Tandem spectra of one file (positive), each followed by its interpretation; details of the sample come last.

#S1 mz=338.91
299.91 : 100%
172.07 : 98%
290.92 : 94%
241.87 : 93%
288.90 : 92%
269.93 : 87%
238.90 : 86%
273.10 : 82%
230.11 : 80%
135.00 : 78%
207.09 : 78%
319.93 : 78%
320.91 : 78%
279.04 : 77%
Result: Likely inorganic or metal-containing ion. Eluted at 137 s.

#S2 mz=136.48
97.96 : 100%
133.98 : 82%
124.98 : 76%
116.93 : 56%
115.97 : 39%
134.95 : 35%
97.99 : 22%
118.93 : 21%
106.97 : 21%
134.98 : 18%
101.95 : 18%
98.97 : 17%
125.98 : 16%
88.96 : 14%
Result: Likely inorganic or metal-containing ion. A better scan would help confirm this. Eluted at 156 s.

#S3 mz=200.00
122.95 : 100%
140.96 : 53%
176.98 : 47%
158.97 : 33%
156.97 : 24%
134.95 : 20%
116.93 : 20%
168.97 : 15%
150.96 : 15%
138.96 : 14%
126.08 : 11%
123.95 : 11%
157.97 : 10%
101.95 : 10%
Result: Likely inorganic or metal-containing ion. Eluted at 156 s.

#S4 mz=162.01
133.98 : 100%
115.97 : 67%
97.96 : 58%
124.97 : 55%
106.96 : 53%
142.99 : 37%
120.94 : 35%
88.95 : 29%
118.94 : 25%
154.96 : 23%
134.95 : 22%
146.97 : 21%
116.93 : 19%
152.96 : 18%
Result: Likely inorganic or metal-containing ion. Eluted at 148 s.

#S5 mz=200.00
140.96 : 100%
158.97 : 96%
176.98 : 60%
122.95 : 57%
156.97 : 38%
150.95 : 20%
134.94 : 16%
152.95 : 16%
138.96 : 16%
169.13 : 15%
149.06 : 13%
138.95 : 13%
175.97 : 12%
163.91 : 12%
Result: Likely inorganic or metal-containing ion. Eluted at 165 s.

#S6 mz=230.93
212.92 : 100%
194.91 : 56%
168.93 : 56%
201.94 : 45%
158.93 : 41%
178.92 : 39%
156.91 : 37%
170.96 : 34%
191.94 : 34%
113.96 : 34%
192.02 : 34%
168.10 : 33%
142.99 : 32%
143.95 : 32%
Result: Likely inorganic or metal-containing ion. Eluted at 154 s.

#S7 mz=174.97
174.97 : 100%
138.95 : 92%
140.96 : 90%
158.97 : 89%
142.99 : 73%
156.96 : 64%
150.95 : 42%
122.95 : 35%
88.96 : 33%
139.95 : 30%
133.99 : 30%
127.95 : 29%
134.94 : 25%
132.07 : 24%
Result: Likely inorganic or metal-containing ion. Eluted at 142 s.

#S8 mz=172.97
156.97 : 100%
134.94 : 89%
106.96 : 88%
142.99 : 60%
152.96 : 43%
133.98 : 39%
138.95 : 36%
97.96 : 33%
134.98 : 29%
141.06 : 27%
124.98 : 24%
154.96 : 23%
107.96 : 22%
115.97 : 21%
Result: Likely inorganic or metal-containing ion. Eluted at 136 s.

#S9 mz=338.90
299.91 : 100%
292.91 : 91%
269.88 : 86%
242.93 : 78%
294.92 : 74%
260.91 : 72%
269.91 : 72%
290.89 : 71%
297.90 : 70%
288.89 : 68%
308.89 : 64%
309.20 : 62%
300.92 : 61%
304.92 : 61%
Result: Likely inorganic or metal-containing ion. Eluted at 138 s.

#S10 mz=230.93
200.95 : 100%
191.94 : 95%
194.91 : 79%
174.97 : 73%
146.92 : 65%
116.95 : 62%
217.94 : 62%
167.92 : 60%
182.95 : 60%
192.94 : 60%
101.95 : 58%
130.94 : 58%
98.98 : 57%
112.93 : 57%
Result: Likely inorganic or metal-containing ion. Eluted at 152 s.

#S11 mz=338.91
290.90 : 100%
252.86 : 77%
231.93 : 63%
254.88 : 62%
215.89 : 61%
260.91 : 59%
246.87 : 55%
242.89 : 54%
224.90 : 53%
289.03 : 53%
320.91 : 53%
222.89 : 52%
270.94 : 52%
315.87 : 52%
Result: Likely inorganic or metal-containing ion. Eluted at 150 s.

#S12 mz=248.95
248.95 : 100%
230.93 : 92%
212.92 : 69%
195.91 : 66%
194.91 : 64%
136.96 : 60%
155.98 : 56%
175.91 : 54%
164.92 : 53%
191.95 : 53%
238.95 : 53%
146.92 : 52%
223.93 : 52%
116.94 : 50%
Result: Likely inorganic or metal-containing ion. Eluted at 152 s.

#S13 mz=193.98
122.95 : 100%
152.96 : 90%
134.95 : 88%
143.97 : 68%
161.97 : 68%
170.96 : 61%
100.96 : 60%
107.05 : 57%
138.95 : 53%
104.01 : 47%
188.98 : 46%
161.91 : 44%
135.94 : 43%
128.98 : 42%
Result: Likely inorganic or metal-containing ion. Eluted at 139 s.

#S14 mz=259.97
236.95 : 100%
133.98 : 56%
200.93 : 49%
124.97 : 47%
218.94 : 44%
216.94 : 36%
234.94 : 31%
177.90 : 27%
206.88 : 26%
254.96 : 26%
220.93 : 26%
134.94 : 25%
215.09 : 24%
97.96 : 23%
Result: Likely inorganic or metal-containing ion. Eluted at 157 s.

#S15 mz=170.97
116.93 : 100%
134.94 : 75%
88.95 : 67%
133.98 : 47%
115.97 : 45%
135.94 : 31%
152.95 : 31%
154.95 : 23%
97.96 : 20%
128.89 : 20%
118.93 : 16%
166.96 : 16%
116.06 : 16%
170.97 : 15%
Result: Likely inorganic or metal-containing ion. Eluted at 139 s.

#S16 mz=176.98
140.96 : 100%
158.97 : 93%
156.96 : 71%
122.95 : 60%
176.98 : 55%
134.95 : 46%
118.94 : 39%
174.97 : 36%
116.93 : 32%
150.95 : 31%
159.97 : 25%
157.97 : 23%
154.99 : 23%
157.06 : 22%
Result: Likely inorganic or metal-containing ion. Eluted at 140 s.

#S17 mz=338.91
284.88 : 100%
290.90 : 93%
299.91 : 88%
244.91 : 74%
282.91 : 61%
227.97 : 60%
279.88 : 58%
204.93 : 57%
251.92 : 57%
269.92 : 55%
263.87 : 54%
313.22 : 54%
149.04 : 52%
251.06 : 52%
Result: Likely inorganic or metal-containing ion. Eluted at 142 s.

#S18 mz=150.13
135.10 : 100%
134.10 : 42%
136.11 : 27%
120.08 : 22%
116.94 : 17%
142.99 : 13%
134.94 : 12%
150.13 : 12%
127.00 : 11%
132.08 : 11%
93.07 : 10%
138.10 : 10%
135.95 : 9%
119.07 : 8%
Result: Ion formula probably C10H16N+. Eluted at 170 s.

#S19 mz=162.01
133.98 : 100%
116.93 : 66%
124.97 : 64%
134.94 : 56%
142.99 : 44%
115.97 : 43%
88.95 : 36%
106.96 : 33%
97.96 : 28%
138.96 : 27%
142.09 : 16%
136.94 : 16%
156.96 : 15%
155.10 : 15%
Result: Likely inorganic or metal-containing ion. Eluted at 149 s.

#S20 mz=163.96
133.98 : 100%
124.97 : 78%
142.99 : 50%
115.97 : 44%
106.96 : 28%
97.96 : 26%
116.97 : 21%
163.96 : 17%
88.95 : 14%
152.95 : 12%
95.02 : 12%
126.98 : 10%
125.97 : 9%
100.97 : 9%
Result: Likely inorganic or metal-containing ion. Eluted at 141 s.

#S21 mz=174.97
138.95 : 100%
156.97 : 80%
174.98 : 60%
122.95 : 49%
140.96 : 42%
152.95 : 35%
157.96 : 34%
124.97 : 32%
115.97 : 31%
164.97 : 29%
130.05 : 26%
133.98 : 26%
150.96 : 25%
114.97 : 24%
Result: Likely inorganic or metal-containing ion. Eluted at 163 s.

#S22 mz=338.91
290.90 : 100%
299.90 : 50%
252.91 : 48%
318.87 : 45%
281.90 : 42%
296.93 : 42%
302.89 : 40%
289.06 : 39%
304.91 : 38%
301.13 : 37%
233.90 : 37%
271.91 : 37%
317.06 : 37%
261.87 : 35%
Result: Likely inorganic or metal-containing ion. Eluted at 153 s.

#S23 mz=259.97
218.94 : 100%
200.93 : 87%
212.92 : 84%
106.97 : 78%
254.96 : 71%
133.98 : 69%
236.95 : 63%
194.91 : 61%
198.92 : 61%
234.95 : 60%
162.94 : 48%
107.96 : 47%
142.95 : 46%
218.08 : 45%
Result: Likely inorganic or metal-containing ion. Eluted at 159 s.

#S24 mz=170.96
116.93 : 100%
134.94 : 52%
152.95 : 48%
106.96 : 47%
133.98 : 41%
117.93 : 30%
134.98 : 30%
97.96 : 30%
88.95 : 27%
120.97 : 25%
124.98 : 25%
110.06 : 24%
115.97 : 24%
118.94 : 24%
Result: Likely inorganic or metal-containing ion. Eluted at 138 s.

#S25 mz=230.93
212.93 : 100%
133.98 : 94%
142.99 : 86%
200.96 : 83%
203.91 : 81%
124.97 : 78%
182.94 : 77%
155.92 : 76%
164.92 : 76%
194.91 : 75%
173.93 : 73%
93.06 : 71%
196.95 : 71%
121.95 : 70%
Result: Likely inorganic or metal-containing ion. Eluted at 137 s.

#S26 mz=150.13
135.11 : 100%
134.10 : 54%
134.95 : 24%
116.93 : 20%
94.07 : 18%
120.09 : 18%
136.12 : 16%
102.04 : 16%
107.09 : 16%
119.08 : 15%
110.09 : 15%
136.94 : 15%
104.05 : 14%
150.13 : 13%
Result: Ion formula probably C10H16N+. A better scan would help confirm this. Eluted at 163 s.

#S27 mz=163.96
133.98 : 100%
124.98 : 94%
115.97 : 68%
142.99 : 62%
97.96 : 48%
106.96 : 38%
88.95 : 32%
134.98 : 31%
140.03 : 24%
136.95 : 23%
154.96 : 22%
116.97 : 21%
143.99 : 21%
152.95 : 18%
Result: Likely inorganic or metal-containing ion. Eluted at 142 s.

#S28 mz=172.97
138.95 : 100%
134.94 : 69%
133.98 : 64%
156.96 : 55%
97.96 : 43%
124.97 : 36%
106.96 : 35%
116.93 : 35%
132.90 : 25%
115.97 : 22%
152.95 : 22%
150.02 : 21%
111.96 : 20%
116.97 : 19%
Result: Likely inorganic or metal-containing ion. Eluted at 138 s.

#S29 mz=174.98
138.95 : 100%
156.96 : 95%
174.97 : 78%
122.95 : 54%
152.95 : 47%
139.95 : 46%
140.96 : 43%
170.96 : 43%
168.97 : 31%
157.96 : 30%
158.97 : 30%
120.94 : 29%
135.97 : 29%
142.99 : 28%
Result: Likely inorganic or metal-containing ion. Eluted at 161 s.
